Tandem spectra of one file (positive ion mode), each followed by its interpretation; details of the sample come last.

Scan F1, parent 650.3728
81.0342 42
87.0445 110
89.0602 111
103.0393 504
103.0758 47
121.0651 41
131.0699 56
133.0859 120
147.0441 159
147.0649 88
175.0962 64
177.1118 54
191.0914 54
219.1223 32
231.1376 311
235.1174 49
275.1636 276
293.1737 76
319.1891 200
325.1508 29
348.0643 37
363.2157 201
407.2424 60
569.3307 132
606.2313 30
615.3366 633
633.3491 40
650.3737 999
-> Fragments with one fitting formula: 103.0393 C4H7O3+, 89.0602 C4H9O2+, 87.0445 C4H7O2+, 81.0342 C5H5O+. Commonly read as 89.0602 (polyethylene glycol unit), though other structures fit. No formula scored well. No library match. RT = 299 s

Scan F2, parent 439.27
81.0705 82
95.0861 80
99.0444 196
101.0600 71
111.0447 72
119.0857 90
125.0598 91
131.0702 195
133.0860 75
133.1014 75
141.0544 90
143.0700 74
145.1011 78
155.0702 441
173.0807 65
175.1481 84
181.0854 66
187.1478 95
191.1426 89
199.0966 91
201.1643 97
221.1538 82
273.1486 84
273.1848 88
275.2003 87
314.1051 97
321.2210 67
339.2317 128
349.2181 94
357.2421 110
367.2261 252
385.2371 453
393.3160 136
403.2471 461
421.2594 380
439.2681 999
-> Fragments with one fitting formula: 145.1011 C11H13+, 133.1014 C10H13+, 119.0857 C9H11+, 111.0447 C6H7O2+, 95.0861 C7H11+, 81.0705 C6H9+. No formula scored well. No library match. RT = 300 s

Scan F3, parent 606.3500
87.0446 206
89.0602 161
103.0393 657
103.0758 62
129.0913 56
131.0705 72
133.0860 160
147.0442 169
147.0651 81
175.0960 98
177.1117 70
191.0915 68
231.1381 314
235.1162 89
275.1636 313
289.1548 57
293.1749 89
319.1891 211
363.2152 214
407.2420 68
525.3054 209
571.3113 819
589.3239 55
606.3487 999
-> Fragments with one fitting formula: 103.0393 C4H7O3+, 89.0602 C4H9O2+, 87.0446 C4H7O2+. Commonly read as 89.0602 (polyethylene glycol unit), though other structures fit. No formula scored well. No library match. RT = 300 s

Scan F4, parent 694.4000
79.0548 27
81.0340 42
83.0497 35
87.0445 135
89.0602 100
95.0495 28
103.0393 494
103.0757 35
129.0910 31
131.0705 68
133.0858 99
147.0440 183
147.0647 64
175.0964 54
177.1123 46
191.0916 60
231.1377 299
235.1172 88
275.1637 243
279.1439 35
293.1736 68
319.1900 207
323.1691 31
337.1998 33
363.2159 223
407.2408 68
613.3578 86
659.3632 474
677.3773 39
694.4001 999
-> Fragments with one fitting formula: 103.0393 C4H7O3+, 89.0602 C4H9O2+, 87.0445 C4H7O2+, 83.0497 C5H7O+, 81.0340 C5H5O+, 79.0548 C6H7+. Commonly read as 89.0602 (polyethylene glycol unit), though other structures fit. No formula scored well. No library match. RT = 301 s

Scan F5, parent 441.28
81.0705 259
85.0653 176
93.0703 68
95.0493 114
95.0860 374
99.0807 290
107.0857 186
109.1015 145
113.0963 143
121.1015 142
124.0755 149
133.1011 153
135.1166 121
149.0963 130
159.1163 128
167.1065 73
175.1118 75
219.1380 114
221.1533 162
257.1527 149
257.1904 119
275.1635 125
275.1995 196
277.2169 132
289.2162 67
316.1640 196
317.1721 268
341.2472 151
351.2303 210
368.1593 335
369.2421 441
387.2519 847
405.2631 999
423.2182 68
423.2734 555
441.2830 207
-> Fragments with one fitting formula: 159.1163 C12H15+, 135.1166 C10H15+, 133.1011 C10H13+, 121.1015 C9H13+, 109.1015 C8H13+, 107.0857 C8H11+, 95.0860 C7H11+, 93.0703 C7H9+, 81.0705 C6H9+. No formula scored well. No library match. RT = 302 s

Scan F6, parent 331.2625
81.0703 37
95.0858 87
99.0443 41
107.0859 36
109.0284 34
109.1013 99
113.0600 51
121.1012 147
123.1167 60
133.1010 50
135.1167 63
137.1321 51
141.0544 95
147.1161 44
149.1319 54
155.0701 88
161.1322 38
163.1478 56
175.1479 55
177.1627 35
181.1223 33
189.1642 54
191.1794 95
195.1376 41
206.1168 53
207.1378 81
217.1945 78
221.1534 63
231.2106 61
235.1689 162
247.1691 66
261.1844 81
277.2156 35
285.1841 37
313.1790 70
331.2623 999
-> Fragments with one fitting formula: 163.1478 C12H19+, 161.1322 C12H17+, 137.1321 C10H17+, 135.1167 C10H15+, 133.1010 C10H13+, 123.1167 C9H15+, 121.1012 C9H13+, 109.1013 C8H13+, 107.0859 C8H11+, 95.0858 C7H11+, 81.0703 C6H9+. No formula scored well. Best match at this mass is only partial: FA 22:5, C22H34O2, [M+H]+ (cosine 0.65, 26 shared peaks). RT = 302 s

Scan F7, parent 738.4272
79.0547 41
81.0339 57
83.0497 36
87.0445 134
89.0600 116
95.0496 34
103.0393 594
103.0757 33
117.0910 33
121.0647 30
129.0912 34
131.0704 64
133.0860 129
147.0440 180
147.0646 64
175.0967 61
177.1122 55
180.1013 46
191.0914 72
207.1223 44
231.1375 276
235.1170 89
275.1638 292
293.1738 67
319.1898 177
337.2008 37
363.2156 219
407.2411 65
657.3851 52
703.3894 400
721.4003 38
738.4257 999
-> Fragments with one fitting formula: 103.0393 C4H7O3+, 89.0600 C4H9O2+, 87.0445 C4H7O2+, 79.0547 C6H7+. Commonly read as 89.0600 (polyethylene glycol unit), though other structures fit. No formula scored well. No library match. RT = 303 s

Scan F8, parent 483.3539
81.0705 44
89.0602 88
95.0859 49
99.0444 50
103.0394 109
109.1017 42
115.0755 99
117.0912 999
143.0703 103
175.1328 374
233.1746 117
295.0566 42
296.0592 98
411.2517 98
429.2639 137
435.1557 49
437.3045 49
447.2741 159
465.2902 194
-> Fragments with one fitting formula: 103.0394 C4H7O3+, 89.0602 C4H9O2+. No formula scored well. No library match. RT = 303 s

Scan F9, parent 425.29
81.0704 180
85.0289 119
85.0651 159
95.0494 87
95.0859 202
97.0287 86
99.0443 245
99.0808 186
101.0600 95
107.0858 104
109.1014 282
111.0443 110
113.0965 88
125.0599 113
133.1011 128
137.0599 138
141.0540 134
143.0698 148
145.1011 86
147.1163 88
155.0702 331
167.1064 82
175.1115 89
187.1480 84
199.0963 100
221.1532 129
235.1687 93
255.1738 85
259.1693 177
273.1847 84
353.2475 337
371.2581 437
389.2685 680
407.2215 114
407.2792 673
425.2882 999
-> Fragments with one fitting formula: 147.1163 C11H15+, 145.1011 C11H13+, 133.1011 C10H13+, 109.1014 C8H13+, 107.0858 C8H11+, 95.0859 C7H11+, 85.0289 C4H5O2+, 81.0704 C6H9+. No formula scored well. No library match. RT = 303 s

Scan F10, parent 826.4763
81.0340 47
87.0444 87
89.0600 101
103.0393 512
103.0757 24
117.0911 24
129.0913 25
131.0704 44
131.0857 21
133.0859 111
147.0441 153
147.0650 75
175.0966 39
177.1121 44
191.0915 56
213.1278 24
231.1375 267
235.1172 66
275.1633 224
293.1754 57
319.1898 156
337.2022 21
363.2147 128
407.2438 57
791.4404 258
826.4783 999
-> Fragments with one fitting formula: 103.0393 C4H7O3+, 89.0600 C4H9O2+, 87.0444 C4H7O2+, 81.0340 C5H5O+. Commonly read as 89.0600 (polyethylene glycol unit), though other structures fit. No formula scored well. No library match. RT = 304 s

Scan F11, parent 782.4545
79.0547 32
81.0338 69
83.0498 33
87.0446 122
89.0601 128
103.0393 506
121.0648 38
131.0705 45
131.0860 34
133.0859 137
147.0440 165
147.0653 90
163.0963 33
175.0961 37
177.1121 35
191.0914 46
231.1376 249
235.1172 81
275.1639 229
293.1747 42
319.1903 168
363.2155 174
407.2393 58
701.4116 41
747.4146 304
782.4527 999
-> Fragments with one fitting formula: 131.0860 C10H11+, 103.0393 C4H7O3+, 89.0601 C4H9O2+, 87.0446 C4H7O2+, 83.0498 C5H7O+, 79.0547 C6H7+. Commonly read as 89.0601 (polyethylene glycol unit), though other structures fit. No formula scored well. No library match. RT = 304 s

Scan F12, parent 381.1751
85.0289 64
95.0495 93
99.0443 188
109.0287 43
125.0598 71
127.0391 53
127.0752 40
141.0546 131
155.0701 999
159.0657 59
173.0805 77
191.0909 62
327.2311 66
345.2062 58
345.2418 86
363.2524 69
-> Fragments with one fitting formula: 85.0289 C4H5O2+. No formula scored well. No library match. RT = 305 s

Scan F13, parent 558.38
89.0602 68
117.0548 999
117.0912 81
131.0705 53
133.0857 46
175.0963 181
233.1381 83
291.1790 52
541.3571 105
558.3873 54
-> Fragments with one fitting formula: 117.0548 C5H9O3+, 89.0602 C4H9O2+. No formula scored well. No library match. RT = 305 s

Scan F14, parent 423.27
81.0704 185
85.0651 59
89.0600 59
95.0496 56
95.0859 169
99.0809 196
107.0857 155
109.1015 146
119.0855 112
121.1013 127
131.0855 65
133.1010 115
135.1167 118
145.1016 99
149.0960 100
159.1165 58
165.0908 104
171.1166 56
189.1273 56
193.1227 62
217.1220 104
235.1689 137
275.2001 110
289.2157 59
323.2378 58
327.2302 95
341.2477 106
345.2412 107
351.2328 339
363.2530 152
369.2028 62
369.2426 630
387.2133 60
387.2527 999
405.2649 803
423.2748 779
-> Fragments with one fitting formula: 171.1166 C13H15+, 159.1165 C12H15+, 145.1016 C11H13+, 135.1167 C10H15+, 133.1010 C10H13+, 131.0855 C10H11+, 121.1013 C9H13+, 119.0855 C9H11+, 109.1015 C8H13+, 107.0857 C8H11+, 95.0859 C7H11+, 89.0600 C4H9O2+, 81.0704 C6H9+. No formula scored well. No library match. RT = 306 s

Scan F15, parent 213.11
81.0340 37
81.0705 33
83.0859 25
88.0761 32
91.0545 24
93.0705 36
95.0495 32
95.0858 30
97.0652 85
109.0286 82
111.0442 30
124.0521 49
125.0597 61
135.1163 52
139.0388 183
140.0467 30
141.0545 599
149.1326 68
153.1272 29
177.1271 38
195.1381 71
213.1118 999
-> Fragments with one fitting formula: 135.1163 C10H15+, 88.0761 C4H10NO+. No formula scored well. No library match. RT = 307 s

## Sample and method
Source: Homo sapiens
MS platform: Q Exactive
Sample: material: feces; method: Q Exactive
Data set: AMG SeedGrant
